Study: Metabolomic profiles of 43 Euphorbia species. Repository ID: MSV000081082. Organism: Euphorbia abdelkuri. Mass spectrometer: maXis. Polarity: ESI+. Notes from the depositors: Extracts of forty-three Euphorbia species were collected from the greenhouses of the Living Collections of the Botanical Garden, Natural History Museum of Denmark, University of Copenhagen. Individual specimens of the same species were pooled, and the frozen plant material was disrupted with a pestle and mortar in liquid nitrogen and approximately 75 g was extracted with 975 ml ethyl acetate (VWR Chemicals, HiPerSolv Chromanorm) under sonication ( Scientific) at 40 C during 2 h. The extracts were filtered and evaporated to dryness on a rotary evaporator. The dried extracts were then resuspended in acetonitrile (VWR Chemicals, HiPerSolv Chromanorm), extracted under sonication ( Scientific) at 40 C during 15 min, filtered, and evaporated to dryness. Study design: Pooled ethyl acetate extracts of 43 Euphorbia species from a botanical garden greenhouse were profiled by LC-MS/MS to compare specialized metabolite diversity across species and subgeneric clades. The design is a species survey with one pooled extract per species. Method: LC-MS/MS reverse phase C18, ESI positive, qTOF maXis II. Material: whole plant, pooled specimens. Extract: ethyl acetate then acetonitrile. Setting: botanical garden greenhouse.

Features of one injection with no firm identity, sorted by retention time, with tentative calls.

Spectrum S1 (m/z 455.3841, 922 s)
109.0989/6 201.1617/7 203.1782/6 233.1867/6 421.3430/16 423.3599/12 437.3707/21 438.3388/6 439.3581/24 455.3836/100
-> No annotation.

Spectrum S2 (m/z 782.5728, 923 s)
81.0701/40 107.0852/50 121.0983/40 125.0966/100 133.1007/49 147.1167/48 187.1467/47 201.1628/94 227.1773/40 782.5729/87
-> Small ions: 133.1007 C10H13+, 107.0852 C8H11+, 81.0701 C6H9+.

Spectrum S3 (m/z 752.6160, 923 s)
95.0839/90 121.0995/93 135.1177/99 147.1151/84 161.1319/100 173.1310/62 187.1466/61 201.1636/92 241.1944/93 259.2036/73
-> Small ions: 173.1310 C13H17+, 161.1319 C12H17+, 147.1151 C11H15+.
